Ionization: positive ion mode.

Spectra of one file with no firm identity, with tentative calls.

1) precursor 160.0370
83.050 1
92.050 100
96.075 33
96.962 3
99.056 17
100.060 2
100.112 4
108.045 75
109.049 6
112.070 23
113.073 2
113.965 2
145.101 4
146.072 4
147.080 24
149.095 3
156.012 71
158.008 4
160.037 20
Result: Small ions: 92.050 C6H6N+. No formula scored well. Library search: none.

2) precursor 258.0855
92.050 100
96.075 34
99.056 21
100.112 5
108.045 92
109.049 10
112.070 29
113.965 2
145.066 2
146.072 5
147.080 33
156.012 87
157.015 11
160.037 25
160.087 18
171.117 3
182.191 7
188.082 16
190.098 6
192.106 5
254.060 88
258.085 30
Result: Small ions: 160.087 C9H10N3+, 146.072 C8H8N3+, 99.056 C4H7N2O+, 92.050 C6H6N+. No formula scored well. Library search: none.

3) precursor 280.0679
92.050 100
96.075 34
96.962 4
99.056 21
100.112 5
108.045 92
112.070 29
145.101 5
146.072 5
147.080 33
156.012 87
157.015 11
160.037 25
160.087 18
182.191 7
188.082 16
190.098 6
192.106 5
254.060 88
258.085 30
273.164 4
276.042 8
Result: Small ions: 160.087 C9H10N3+, 146.072 C8H8N3+, 99.056 C4H7N2O+, 92.050 C6H6N+. No formula scored well. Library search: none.

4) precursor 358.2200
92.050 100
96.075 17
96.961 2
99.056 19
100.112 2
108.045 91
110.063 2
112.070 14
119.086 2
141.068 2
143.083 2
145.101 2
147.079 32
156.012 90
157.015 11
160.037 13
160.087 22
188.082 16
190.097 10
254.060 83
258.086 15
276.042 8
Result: Small ions: 160.087 C9H10N3+, 99.056 C4H7N2O+, 92.050 C6H6N+. No formula scored well. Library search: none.

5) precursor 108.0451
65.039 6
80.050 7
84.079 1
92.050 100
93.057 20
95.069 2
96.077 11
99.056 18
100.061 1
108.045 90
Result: Formula candidates: C6H6NO+ 0.57. Assuming C6H6NO+: fragments: 80.050 C5H6N+, 65.039 C5H5+. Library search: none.

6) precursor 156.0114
65.039 5 C5H5+ loss of CHNO2S
80.050 6 C5H6N+ loss of CO2S
84.079 1
92.050 100 C6H6N+ loss of O2S
96.077 9
99.056 15
100.061 1
107.061 6
108.045 74 C6H6NO+ loss of OS
109.049 5
110.062 1
112.070 6
121.101 1
131.062 1
145.067 1
146.072 8
147.079 26
149.093 2
156.012 77 C6H6NO2S+ precursor
Result: Best ion formula, uncertain: C6H6NO2S+. The call may need more than this one scan. (p = 0.68).
Candidates for C6H7NO3S [M+H-H2O]+, with the chance of each: Sulfanilic acid, Nc1ccc(S(=O)(=O)O)cc1 (0.49) | none of these (0.51)

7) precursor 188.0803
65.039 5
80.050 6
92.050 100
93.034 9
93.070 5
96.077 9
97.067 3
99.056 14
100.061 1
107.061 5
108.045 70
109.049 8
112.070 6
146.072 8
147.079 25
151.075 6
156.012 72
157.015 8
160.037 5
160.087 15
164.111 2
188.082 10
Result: Small ions: 160.087 C9H10N3+, 107.061 C6H7N2+, 99.056 C4H7N2O+, 93.034 C6H5O+, 92.050 C6H6N+, 80.050 C5H6N+. No formula scored well. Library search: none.

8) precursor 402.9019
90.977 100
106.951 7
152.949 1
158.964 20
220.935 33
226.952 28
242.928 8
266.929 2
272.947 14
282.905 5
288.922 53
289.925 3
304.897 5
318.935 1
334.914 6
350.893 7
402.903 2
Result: Likely inorganic or metal-containing ion. (p = 0.80)

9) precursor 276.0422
65.039 5 C5H5+
80.050 6 C5H6N+
92.050 100 C6H6N+
93.070 5 C7H9+
96.077 9
99.056 15 C4H7N2O+
107.061 6 C6H7N2+
108.045 74 C6H6NO+
109.049 6
112.070 6
146.072 8 C8H8N3+
147.079 28 C8H9N3+•
156.012 77 C6H6NO2S+
157.015 9
160.037 5 C7H7NNaO2+
160.087 18 C9H10N3+
188.082 13 C10H10N3O+ loss of HNaO2S
190.098 8
254.060 86
258.085 7
273.166 3
276.042 5 C10H11N3NaO3S+ precursor
Result: Likely formula C10H11N3O3S ([M+Na]+, ion C10H11N3NaO3S+). Class: Benzene and substituted derivatives. (p = 0.89)

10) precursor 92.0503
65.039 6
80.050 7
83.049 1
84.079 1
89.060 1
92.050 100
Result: Mass differences fit HCN to 65.039. Small ions: 65.039 C5H5+. Formula candidates: C6H6N+ 0.39. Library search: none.

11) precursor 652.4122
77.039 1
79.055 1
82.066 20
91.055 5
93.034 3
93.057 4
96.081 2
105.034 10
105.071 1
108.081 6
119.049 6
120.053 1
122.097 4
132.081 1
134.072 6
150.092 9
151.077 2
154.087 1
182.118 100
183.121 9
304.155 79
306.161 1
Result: Small ions: 108.081 C7H10N+, 82.066 C5H8N+. No formula scored well. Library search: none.

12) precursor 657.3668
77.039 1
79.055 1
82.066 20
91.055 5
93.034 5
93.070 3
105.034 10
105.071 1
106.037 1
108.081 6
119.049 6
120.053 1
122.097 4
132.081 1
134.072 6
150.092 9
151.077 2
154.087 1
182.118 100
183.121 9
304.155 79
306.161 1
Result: Small ions: 108.081 C7H10N+, 82.066 C5H8N+. No formula scored well. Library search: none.

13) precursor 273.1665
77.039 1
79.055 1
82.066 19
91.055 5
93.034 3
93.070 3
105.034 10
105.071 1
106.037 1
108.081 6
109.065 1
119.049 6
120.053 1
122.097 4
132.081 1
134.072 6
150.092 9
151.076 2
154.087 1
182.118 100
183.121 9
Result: No formula scored well. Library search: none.

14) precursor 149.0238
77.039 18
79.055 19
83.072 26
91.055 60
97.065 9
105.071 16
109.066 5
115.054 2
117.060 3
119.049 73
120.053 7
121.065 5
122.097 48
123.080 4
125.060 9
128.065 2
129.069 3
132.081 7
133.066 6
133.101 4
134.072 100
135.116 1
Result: Small ions: 77.039 C6H5+. No formula scored well. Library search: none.

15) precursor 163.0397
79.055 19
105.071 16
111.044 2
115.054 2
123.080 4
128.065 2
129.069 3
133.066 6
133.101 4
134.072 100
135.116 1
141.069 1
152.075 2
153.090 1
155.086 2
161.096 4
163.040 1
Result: No formula scored well. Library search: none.

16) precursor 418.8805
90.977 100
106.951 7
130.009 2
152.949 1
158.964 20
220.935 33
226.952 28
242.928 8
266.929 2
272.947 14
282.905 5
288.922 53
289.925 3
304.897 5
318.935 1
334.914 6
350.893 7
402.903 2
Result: Likely inorganic or metal-containing ion. (p = 0.65)

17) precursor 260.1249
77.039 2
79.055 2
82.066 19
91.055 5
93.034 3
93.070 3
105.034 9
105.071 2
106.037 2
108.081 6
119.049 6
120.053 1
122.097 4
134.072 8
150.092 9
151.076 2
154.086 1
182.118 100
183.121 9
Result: Formula candidates: C10H18N3O5+ 0.82. If right, neutral C10H17N3O5, [M+H]+. Assuming C10H18N3O5+: main product ions: 150.092 C9H12NO+, 134.072 C7H8N3+, 122.097 C8H12N+, 119.049 C8H7O+, 108.081 C7H10N+, 105.034 C7H5O+, 91.055 C7H7+, 82.066 C5H8N+. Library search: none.

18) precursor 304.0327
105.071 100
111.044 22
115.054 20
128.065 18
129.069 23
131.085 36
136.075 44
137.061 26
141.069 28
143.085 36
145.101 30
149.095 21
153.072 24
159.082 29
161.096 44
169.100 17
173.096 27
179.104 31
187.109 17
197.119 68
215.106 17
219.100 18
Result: No formula scored well. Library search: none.

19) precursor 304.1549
82.066 19 C5H8N+
94.066 1
108.081 6 C7H10N+
122.097 4 C8H12N+
134.072 7
182.118 100 C10H16NO2+ from *C1CC2CCC(C1C(=O)OC)N2C
183.121 9
304.155 84 C17H22NO4+ precursor
Result: Likely Cocaine, COC(=O)C1C(OC(=O)c2ccccc2)CC2CCC1N2C (C17H21NO4, [M+H]+). Class: Benzene and substituted derivatives. (p = 0.88).
Candidates for C17H21NO4 [M+H]+, with the chance of each: Cocaine, COC(=O)C1C(OC(=O)c2ccccc2)CC2CCC1N2C (0.88) | none of these (0.12)

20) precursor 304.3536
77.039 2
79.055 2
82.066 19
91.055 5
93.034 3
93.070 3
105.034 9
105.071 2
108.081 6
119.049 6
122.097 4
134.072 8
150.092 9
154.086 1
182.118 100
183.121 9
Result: Small ions: 91.055 C7H7+, 82.066 C5H8N+. No formula scored well. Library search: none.

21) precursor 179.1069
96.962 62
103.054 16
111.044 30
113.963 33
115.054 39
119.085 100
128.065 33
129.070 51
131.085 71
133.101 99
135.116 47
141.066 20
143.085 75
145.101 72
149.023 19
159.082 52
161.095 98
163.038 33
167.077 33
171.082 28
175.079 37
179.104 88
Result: Mass differences fit 2 H2O to 143.085, CO2 to 135.116, CH2O2 to 133.101, C2H4O2 to 119.085. Small ions: 145.101 C11H13+, 131.085 C10H11+, 119.085 C9H11+, 103.054 C8H7+. No formula scored well. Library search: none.

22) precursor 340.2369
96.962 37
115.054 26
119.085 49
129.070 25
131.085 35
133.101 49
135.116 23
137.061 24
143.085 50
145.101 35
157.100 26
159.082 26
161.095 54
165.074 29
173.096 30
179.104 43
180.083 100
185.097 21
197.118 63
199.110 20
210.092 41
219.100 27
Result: Small ions: 145.101 C11H13+, 137.061 C8H9O2+, 131.085 C10H11+, 129.070 C10H9+, 119.085 C9H11+, 115.054 C9H7+. No formula scored well. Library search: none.
